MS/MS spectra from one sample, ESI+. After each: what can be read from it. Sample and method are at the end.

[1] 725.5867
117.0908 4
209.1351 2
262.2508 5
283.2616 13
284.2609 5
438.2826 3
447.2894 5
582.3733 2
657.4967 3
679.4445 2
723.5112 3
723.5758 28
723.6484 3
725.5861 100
Tentative composition C41H82NaO8+. Another ion of the same compound would help confirm this. It comes off at 11.1 min.

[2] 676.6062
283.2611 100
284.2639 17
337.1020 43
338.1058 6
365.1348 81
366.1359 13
[M+NH4]+ of C39H78O7; probably CCCCCCCCCCCCCCCC(=O)OCCOCCOCCOCCOCCOCCCCCCCCCCCCC or a near isomer. It comes off at 11.4 min.

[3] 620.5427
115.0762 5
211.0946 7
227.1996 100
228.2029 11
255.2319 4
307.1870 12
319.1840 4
Tentatively CCCCCCCCCCCCCOCCOCCOCCOCCOCCOC(=O)CCCCCCCCCCC or a related isomer (C35H70O7, [M+NH4]+). (p = 0.55). It comes off at 11.4 min.
Peak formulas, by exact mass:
  255.2319 C16H31O2+
  227.1996 C14H27O2+
Structure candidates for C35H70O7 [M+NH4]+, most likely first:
  CCCCCCCCCCCCCOCCOCCOCCOCCOCCOC(=O)CCCCCCCCCCC, p=55%
  none of these, p=45%

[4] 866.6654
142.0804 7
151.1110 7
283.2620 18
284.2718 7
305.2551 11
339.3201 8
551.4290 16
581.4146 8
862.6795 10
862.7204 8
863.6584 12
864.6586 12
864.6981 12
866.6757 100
Tentative composition C48H93NNaO10+. Another ion of the same compound would help confirm this. It comes off at 11.3 min.

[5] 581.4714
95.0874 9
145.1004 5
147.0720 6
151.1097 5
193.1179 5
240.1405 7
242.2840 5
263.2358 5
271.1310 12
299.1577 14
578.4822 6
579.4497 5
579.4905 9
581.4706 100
Tentative composition C33H66NaO6+. Another ion of the same compound would help confirm this. It comes off at 11.4 min.

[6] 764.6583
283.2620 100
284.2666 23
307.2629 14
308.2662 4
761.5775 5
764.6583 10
Tentative composition C43H90NO9+. (p = 0.66). It comes off at 11.1 min.
Peak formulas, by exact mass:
  764.6583 C43H90NO9+ precursor
  307.2629 C20H35O2+
  283.2620 C18H35O2+
Structure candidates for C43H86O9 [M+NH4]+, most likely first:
  CCCCCCCCCCCCCCCC(=O)OCCOCCOCCOCCOCCOCCOCCOCCCCCCCCCCCCC, p=48%
  none of these, p=52%

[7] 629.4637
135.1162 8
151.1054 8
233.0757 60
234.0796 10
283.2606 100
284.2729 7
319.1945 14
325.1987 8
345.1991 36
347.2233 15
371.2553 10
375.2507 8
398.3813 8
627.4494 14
Low-mass fragments fit 135.1162 C10H15+. It comes off at 11.0 min.

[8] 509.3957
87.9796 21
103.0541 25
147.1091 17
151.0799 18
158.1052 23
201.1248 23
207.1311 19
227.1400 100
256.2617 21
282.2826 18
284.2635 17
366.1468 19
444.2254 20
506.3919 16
Low-mass fragments fit 103.0541 C8H7+. It comes off at 11.0 min.

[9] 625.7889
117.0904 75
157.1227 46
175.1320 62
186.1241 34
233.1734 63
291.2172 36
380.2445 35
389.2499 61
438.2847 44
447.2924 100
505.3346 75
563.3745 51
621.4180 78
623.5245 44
Low-mass fragments fit 157.1227 C9H17O2+. It comes off at 11.3 min.

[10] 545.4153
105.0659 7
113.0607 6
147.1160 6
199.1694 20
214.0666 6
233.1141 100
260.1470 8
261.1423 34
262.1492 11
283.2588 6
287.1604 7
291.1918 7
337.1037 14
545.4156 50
Likely formula C32H58O5 ([M+Na]+, ion C32H58NaO5+). A better scan would help confirm this. (p = 0.75). It comes off at 11.0 min.
Peak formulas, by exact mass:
  545.4156 C32H58NaO5+ precursor
  291.1918 C16H28NaO3+
  287.1604 C16H24NaO3+
  233.1141 C12H18NaO3+
  199.1694 C12H23O2+
  147.1160 C11H15+

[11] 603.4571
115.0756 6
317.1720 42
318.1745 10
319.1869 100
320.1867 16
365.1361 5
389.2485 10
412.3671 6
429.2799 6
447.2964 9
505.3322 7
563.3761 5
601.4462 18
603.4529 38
Tentative composition C35H64NaO6+. (p = 0.60). It comes off at 11.0 min.
Peak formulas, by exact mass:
  319.1869 C17H28NaO4+
  317.1720 C17H26NaO4+
  115.0756 C6H11O2+
Structure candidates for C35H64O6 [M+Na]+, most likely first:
  Giganin, CCCCCCCCCCCCCCC(O)C(O)CCC=CCCC(O)CCCCCC(O)CC1=CC(C)OC1=O, p=10%
  Murisolin, CCCCCCCCCCCCC(O)C1CCC(C(O)CCCCCCCCCCC(O)CC2=CC(C)OC2=O)O1, p=5%
  CCCCCCCCCCCCCCC(O)C1CC(O)C(CCCCCCCCCC(O)CC2=CC(C)OC2=O)O1, p=4%
  Corossoline, CCCCCCCCCCCCC(O)C1CCC(C(O)CCCCC(O)CCCCCCCC2=CC(C)OC2=O)O1, p=4%
  Longifolicin, CCCCCCCCCCCCCCC(O)C1CCC(C(O)CCC(O)CCCCCCCC2=CC(C)OC2=O)O1, p=3%
  none of these, p=74%

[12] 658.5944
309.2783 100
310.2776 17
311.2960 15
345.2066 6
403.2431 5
Tentative composition C39H80NO6+. (p = 0.59). It comes off at 11.3 min.
Peak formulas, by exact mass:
  309.2783 C20H37O2+
Structure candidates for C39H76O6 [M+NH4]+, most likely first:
  CCCCCCCCC=CCCCCCCCC(=O)OCCOCCOCCOCCOCCCCCCCCCCCCC (in silico), p=15%
  none of these, p=85%

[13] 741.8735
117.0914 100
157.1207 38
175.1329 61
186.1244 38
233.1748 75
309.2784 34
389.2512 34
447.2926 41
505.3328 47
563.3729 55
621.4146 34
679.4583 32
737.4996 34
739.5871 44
Low-mass fragments fit 117.0914 C6H13O2+. It comes off at 11.3 min.

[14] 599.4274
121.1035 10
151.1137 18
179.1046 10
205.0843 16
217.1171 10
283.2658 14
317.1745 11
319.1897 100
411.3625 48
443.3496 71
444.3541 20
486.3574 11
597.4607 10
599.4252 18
Unassigned. It comes off at 11.1 min.

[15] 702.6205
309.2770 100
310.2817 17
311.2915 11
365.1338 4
Tentative composition C41H84NO7+. (p = 0.55). It comes off at 11.3 min.
Peak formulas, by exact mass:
  309.2770 C20H37O2+

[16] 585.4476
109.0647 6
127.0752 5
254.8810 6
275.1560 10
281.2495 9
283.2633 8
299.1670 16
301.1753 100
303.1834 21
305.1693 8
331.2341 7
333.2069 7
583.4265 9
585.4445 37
Low-mass fragments fit 127.0752 C7H11O2+, 109.0647 C7H9O+. It comes off at 11.1 min.

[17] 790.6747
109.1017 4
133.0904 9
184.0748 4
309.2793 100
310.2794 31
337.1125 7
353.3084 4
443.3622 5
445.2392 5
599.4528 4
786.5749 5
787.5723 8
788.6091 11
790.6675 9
Likely formula C45H88O9 ([M+NH4]+, ion C45H92NO9+). A better scan would help confirm this. (p = 0.74). It comes off at 11.3 min.
Peak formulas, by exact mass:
  790.6675 C45H92NO9+ precursor
  309.2793 C20H37O2+
  184.0748 C12H10NO+
  109.1017 C8H13+
Structure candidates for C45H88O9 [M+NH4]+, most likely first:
  CCCCCCCCC=CCCCCCCCC(=O)OCCOCCOCCOCCOCCOCCOCCOCCCCCCCCCCCCC (in silico), p=15%
  none of these, p=85%

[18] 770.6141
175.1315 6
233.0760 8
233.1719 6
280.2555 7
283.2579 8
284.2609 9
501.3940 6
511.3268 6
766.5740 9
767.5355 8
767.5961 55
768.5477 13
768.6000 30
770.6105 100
Unknown. It comes off at 11.0 min.

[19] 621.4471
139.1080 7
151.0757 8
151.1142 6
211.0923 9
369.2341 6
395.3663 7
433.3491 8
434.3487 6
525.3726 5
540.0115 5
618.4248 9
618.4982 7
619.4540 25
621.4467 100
Tentative composition C38H62NaO5+. Another ion of the same compound would help confirm this. It comes off at 10.9 min.

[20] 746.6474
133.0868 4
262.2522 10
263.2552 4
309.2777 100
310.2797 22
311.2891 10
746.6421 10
Tentative formulas, best first: C43H88NO8+, score 0.48. It comes off at 11.0 min.

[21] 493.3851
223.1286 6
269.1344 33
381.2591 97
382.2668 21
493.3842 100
Likely formula C28H54O5 ([M+Na]+, ion C28H54NaO5+). (p = 0.84). It comes off at 11.2 min.
Peak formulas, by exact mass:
  493.3842 C28H54NaO5+ precursor
  381.2591 C20H38NaO5+
  269.1344 C12H22NaO5+
Structure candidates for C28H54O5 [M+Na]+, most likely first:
  2-ethylhexyl 6-[6-(2-ethylhexoxy)-6-oxohexoxy]hexanoate, CCCCC(CC)COC(=O)CCCCCOCCCCCC(=O)OCC(CC)CCCC, p=21%
  CCCCC(CC)COC(=O)CC(OCC(CC)CCCC)C(=O)OCC(CC)CCCC (in silico), p=3%
  none of these, p=76%

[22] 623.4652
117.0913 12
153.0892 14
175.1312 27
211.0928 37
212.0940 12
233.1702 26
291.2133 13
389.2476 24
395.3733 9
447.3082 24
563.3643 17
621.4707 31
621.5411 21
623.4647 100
Tentative composition C38H64NaO5+. Another ion of the same compound would help confirm this. It comes off at 11.1 min.

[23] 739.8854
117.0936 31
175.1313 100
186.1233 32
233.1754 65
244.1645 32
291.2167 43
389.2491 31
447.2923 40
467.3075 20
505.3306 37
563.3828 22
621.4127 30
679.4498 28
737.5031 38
No confident match or formula. It comes off at 11.3 min.

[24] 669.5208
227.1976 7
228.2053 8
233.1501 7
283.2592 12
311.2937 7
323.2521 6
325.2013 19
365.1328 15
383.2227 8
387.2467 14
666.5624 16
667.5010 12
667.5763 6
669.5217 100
Unassigned. It comes off at 11.4 min.

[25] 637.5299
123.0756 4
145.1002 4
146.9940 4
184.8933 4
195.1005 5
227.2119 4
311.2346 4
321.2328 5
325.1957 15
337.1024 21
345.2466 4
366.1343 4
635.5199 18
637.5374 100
Low-mass fragments fit 145.1002 C11H13+. It comes off at 10.9 min.

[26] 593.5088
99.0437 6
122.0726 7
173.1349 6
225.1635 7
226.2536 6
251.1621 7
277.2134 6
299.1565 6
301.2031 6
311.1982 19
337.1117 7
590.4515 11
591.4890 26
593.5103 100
The ion is C35H70NaO5+. Another ion of the same compound would help confirm this. It comes off at 11.4 min.

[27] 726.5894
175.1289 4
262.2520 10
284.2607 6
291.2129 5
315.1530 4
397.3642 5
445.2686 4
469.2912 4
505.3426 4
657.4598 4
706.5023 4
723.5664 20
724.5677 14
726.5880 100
Tentative composition C42H80NO8+. A better scan would help confirm this. It comes off at 11.3 min.

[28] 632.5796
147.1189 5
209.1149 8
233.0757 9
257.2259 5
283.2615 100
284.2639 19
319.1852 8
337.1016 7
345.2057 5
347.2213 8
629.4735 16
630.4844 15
Likely formula C37H74O6 ([M+NH4]+, ion C37H78NO6+). Likely class: Fatty Acyls. A better scan would help confirm this. (p = 0.91). It comes off at 11.1 min.
Peak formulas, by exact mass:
  283.2615 C18H35O2+
  257.2259 C19H29+
Structure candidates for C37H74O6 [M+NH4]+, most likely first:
  CCCCCCCCCCCCCCCC(=O)OCCOCCOCCOCCOCCCCCCCCCCCCC, p=45%
  none of these, p=55%

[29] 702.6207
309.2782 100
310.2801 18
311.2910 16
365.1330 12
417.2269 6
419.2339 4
Tentative composition C41H84NO7+. (p = 0.55). It comes off at 10.9 min.
Peak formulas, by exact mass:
  309.2782 C20H37O2+

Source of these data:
Species: Homo sapiens
MS platform: maXis
Study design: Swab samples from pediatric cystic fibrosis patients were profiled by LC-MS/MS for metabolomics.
Method: maXis LC-MS/MS
Clinical group: pediatric cystic fibrosis
Title: Pediatric CF samples
